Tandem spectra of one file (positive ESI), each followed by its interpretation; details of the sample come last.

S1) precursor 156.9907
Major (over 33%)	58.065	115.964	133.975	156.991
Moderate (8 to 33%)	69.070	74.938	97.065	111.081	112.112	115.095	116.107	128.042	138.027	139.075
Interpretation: Unassigned. It comes off at 534 s.

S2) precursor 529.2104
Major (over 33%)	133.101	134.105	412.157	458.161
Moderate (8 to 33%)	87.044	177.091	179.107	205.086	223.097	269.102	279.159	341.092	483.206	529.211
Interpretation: Neutral losses: CH2O2 to 483.206. Formula candidates: C32H30N2NaO4+, score 0.73. If right, neutral C32H30N2O4, [M+Na]+. Under C32H30N2NaO4+: fragment formulas: 483.206 C31H28N2NaO2+, 341.092 C21H13N2O3+, 279.159 C16H23O4+, 223.097 C12H15O4+, 205.086 C12H13O3+, 179.107 C11H15O2+, 177.091 C11H13O2+, 133.101 C10H13+, 87.044 C4H7O2+. It comes off at 537 s.

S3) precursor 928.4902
Major (over 33%)	100.112 [C6H14N+]	210.149 [C12H20NO2+]	211.152
Moderate (8 to 33%)	200.165 [C11H22NO2+]	228.160 [C12H22NO3+]	229.163	410.142 [C17H25NNaO9+]	412.158 [C17H27NNaO9+]	430.168 [C17H29NNaO10+]	484.215 [C21H35NNaO10+]	501.218	502.225 [C21H37NNaO11+]	839.427	928.489 [C44H75NNaO18+ (precursor)]
Interpretation: Ion formula probably C44H75NNaO18+. Another ion of the same compound would help confirm this. (p = 0.64). It comes off at 539 s.

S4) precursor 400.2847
Major (over 33%)	156.102 [C8H14NO2+]	200.092	201.164 [C15H21+ (loss of C10H17NO3)]	382.275 [C25H36NO2+ (loss of H2O)]	383.279	400.286 [C25H38NO3+ (precursor)]
Moderate (8 to 33%)	95.086 [C7H11+]	107.086 [C8H11+]	145.101 [C11H13+]	149.133 [C11H17+]	182.118 [C10H16NO2+]	187.148 [C14H19+]	196.097 [C10H14NO3+]	203.180 [C15H23+ (loss of C10H15NO3)]
Interpretation: C25H38NO3+; most likely C25H37NO3 as [M+H]+. No structure assigned. (p = 0.92). It comes off at 541 s.
Structure candidates for C25H37NO3 [M+H]+, most likely first: CC=C(C)C1C(C)=CC2CCCC(C)C2C1C(=O)C1=C(O)C(C(C)C)N(C)C1=O, p=42%; CC=C(C)C1C(C)=CC2CCCC(C)C2C1C(O)=C1C(=O)NC(C(C)CC)C1=O (in silico), p=4%; other, p=54%

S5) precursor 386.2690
Major (over 33%)	170.118 [C9H16NO2+]	214.107	368.258 [C24H34NO2+ (loss of H2O)]	386.268 [C24H36NO3+ (precursor)]
Moderate (8 to 33%)	173.133 [C13H17+]	175.148 [C13H19+]	191.179 [C14H23+ (loss of C10H13NO3)]	196.097 [C10H14NO3+ (loss of C14H22)]	196.133 [C11H18NO2+ (loss of C13H18O)]	199.148 [C15H19+ (loss of C9H17NO3)]	369.262
Minor (up to 8%)	95.086 [C7H11+]	182.118 [C10H16NO2+]	189.164 [C14H21+ (loss of C10H15NO3)]
Interpretation: C24H36NO3+; most likely C24H35NO3 as [M+H]+. No structure assigned. (p = 0.92). It comes off at 543 s.

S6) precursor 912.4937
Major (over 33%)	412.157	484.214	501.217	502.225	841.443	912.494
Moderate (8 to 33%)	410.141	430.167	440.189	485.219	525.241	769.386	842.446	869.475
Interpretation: No annotation. It comes off at 544 s.

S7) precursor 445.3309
Major (over 33%)	69.070 [C5H9+]	343.263 [C23H35O2+ (loss of C5H10O2)]
Moderate (8 to 33%)	57.070 [C4H9+]	81.070 [C6H9+]	83.086 [C6H11+]	93.070 [C7H9+]	95.086 [C7H11+]	107.086 [C8H11+]	125.133 [C9H17+]	145.101 [C11H13+]	214.108	239.179 [C18H23+]	344.267	393.315
Interpretation: C28H45O4+; most likely C28H44O4 as [M+H]+. No structure assigned. (p = 0.82). It comes off at 546 s.

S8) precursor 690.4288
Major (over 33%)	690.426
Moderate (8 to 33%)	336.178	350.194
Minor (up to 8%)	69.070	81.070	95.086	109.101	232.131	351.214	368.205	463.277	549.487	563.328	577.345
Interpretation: Small ions: 109.101 C8H13+, 95.086 C7H11+, 81.070 C6H9+, 69.070 C5H9+. It comes off at 547 s.

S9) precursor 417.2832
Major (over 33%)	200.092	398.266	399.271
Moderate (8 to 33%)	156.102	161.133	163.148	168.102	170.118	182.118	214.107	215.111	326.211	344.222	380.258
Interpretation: C25H38NO4+; most likely C25H37NO4 as [M+H]+. No structure assigned. The selected precursor is its M+1 isotope peak. (p = 0.81). It comes off at 548 s.

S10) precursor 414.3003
Major (over 33%)	170.118 [C9H16NO2+]	214.108	396.290 [C26H38NO2+ (loss of H2O)]	414.300 [C26H40NO3+ (precursor)]
Moderate (8 to 33%)	182.118 [C10H16NO2+]	187.148 [C14H19+]	196.097 [C10H14NO3+]	196.133 [C11H18NO2+]	201.164 [C15H21+]	215.111	219.211 [C16H27+ (loss of C10H13NO3)]	227.180 [C17H23+ (loss of C9H17NO3)]
Minor (up to 8%)	210.149 [C12H20NO2+]	397.293
Interpretation: C26H40NO3+; most likely C26H39NO3 as [M+H]+. No structure assigned. (p = 0.99). It comes off at 551 s.
Structure candidates for C26H39NO3 [M+H]+, most likely first: CC=C(C)C1C=CC2CC(C)CC(C)C2C1C(O)=C1C(=O)C(C(C)CC)N(C)C1=O, p=28%; Trichobotrysin E, CC=C(C)C1C(C)=CC2CCCC(C)C2C1C(O)=C1C(=O)C(C(C)CC)N(C)C1=O, p=17%; other, p=55%

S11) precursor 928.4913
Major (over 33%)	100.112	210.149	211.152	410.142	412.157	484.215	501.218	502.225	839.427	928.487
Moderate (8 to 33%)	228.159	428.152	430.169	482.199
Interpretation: Small ions: 100.112 C6H14N+. It comes off at 553 s.

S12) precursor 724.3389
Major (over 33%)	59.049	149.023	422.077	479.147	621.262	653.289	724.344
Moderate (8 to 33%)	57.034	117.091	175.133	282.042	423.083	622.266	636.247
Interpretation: Small ions: 117.091 C6H13O2+, 59.049 C3H7O+, 57.034 C3H5O+. It comes off at 554 s.

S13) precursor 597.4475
Major (over 33%)	597.449 [C36H62NaO5+ (precursor)]
Moderate (8 to 33%)	319.224 [C18H32NaO3+]
Minor (up to 8%)	67.054 [C5H7+]	81.070 [C6H9+]	95.086 [C7H11+]	109.101 [C8H13+]	170.154	301.215 [C18H30NaO2+]	320.228	579.439 [C36H60NaO4+ (loss of H2O)]	580.447
Interpretation: C36H62NaO5+; most likely C36H62O5 as [M+Na]+. No structure assigned. (p = 0.70). It comes off at 557 s.

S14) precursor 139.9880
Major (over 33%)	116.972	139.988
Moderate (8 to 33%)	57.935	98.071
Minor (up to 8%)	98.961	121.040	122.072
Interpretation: Reads as inorganic or metal-containing ion. This scan alone may not settle the call. (p = 0.78). It comes off at 557 s.

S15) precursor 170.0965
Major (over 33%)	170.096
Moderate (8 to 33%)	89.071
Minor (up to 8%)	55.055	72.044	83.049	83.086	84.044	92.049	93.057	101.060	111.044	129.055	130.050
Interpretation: Composition C12H12N+; not identified further. It comes off at 558 s.

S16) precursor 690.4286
Major (over 33%)	690.427 [C35H61N3NaO9+ (precursor)]
Moderate (8 to 33%)	350.194 [C17H29NNaO5+]
Minor (up to 8%)	67.054 [C5H7+]	69.070 [C5H9+]	95.086 [C7H11+]	109.101 [C8H13+]	177.088 [C9H14NaO2+]	184.073 [C10H11NNaO+]	207.099 [C10H16NaO3+]	232.131 [C12H19NNaO2+]	336.179 [C16H27NNaO5+]	549.487	563.329 [C28H48N2NaO8+ (loss of C7H13NO)]	577.347
Interpretation: C35H61N3NaO9+; most likely C35H61N3O9 as [M+Na]+. No structure assigned. Class: Peptidomimetics. (p = 0.93). It comes off at 560 s.
Structure candidates for C35H61N3O9 [M+Na]+, most likely first: CCC(C)C1C(=O)OC(C(C)C)C(=O)N(C)C(CC(C)C)C(=O)OC(C(C)C)C(=O)N(C)C(C(C)C)C(=O)OC(C(C)C)C(=O)N1C, p=16%; Enniatin A1, CCC(C)C1C(=O)OC(C(C)C)C(=O)N(C)C(C(C)CC)C(=O)OC(C(C)C)C(=O)N(C)C(C(C)C)C(=O)OC(C(C)C)C(=O)N1C, p=14%; CCC(C)C1OC(=O)C(C(C)C)N(C)C(=O)C(C(C)C)OC(=O)C(CC(C)C)N(C)C(=O)C(C(C)C)OC(=O)C(C(C)C)N(C)C1=O, p=8%; Enniatin E, CCC(C)C1C(=O)OC(C(C)C)C(=O)N(C)C(C(C)C)C(=O)OC(C(C)C)C(=O)N(C)C(CC(C)C)C(=O)OC(C(C)C)C(=O)N1C, p=5%; other, p=57%

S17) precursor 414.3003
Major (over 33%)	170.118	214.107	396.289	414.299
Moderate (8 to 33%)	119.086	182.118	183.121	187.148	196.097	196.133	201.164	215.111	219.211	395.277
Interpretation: C26H40NO3+; most likely C26H39NO3 as [M+H]+. No structure assigned. It comes off at 562 s.

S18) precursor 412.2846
Major (over 33%)	182.118 [C10H16NO2+]	214.107	412.285 [C26H38NO3+ (precursor)]
Moderate (8 to 33%)	143.086 [C11H11+]	170.118 [C9H16NO2+]	196.097 [C10H14NO3+]	213.164 [C16H21+ (loss of C10H17NO3)]	217.195 [C16H25+ (loss of C10H13NO3)]	225.164 [C17H21+ (loss of C9H17NO3)]	231.174 [C16H23O+ (loss of C10H15NO2)]	384.290 [C25H38NO2+ (loss of CO)]	394.274 [C26H36NO2+ (loss of H2O)]
Minor (up to 8%)	196.133 [C11H18NO2+]	215.111
Interpretation: Composition C26H38NO3+; not identified further. Class: Prenol lipids. (p = 0.99). It comes off at 562 s.

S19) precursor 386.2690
Major (over 33%)	170.118 [C9H16NO2+]	214.107	368.258 [C24H34NO2+ (loss of H2O)]	386.269 [C24H36NO3+ (precursor)]
Moderate (8 to 33%)	173.133 [C13H17+]	175.148 [C13H19+]	191.180 [C14H23+ (loss of C10H13NO3)]	196.133 [C11H18NO2+ (loss of C13H18O)]	369.262
Minor (up to 8%)	95.086 [C7H11+]	182.118 [C10H16NO2+]	189.164 [C14H21+ (loss of C10H15NO3)]	196.097 [C10H14NO3+ (loss of C14H22)]	199.148 [C15H19+ (loss of C9H17NO3)]
Interpretation: C24H36NO3+; most likely C24H35NO3 as [M+H]+. No structure assigned. (p = 0.92). It comes off at 564 s.

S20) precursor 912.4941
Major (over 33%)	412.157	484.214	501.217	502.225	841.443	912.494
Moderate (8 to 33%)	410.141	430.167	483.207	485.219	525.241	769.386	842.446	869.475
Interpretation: Unassigned. It comes off at 565 s.

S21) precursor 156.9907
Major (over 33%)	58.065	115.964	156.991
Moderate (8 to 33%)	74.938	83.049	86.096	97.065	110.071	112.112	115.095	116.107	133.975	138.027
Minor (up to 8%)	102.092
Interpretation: No confident match or formula. It comes off at 565 s.

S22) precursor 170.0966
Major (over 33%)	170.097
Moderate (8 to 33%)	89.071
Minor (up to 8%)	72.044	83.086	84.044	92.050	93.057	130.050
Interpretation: Composition C12H12N+; not identified further. It comes off at 568 s.

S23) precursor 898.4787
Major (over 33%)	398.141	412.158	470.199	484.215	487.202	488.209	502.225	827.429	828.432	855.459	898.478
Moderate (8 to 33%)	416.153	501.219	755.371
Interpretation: Unassigned. It comes off at 574 s.

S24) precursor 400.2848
Major (over 33%)	156.102 [C8H14NO2+]	200.092	201.164 [C15H21+ (loss of C10H17NO3)]	382.275 [C25H36NO2+ (loss of H2O)]	400.286 [C25H38NO3+ (precursor)]
Moderate (8 to 33%)	145.101 [C11H13+]	149.133 [C11H17+]	168.102 [C9H14NO2+]	182.118 [C10H16NO2+]	187.148 [C14H19+]	196.097 [C10H14NO3+]	196.133 [C11H18NO2+]	203.180 [C15H23+ (loss of C10H15NO3)]	219.211 [C16H27+ (loss of C9H11NO3)]
Interpretation: C25H38NO3+; most likely C25H37NO3 as [M+H]+. No structure assigned. (p = 0.92). It comes off at 574 s.
Structure candidates for C25H37NO3 [M+H]+, most likely first: CC=C(C)C1C(C)=CC2CCCC(C)C2C1C(=O)C1=C(O)C(C(C)C)N(C)C1=O, p=42%; CC=C(C)C1C(C)=CC2CCCC(C)C2C1C(O)=C1C(=O)NC(C(C)CC)C1=O (in silico), p=4%; other, p=54%

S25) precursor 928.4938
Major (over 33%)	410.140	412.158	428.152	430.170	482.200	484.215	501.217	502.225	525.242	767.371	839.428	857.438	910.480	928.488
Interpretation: No confident match or formula. It comes off at 574 s.

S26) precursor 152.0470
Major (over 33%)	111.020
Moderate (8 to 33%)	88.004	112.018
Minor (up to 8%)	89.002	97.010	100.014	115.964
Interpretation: Formula candidates: C9H7NNa+, score 0.14. It comes off at 575 s.

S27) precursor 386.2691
Major (over 33%)	170.118 [C9H16NO2+]	214.108	368.258 [C24H34NO2+ (loss of H2O)]	386.269 [C24H36NO3+ (precursor)]
Moderate (8 to 33%)	173.133 [C13H17+]	175.148 [C13H19+]	182.118 [C10H16NO2+]	191.180 [C14H23+ (loss of C10H13NO3)]	196.097 [C10H14NO3+ (loss of C14H22)]	196.133 [C11H18NO2+ (loss of C13H18O)]	199.148 [C15H19+ (loss of C9H17NO3)]	369.262
Minor (up to 8%)	95.086 [C7H11+]	215.111
Interpretation: C24H36NO3+; most likely C24H35NO3 as [M+H]+. No structure assigned. (p = 0.92). It comes off at 575 s.

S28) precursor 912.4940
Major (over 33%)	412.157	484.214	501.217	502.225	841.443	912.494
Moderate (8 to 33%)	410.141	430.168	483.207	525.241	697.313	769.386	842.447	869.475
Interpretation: Not annotated. It comes off at 576 s.

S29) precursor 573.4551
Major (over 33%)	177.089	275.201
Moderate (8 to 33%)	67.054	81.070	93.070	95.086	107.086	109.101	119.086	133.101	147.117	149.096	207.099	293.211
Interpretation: Small ions: 149.096 C10H13O+, 147.117 C11H15+, 133.101 C10H13+, 119.086 C9H11+, 109.101 C8H13+, 107.086 C8H11+, 95.086 C7H11+, 93.070 C7H9+, 81.070 C6H9+, 67.054 C5H7+. It comes off at 577 s.

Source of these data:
Sample origin: Alternaria
MS platform: Q Exactive
Method: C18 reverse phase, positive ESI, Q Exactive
Time: 3 weeks
Extract: ethyl acetate
Material: fungal culture extract
Study: Chemical and Genetic Fungal Diversity
Repository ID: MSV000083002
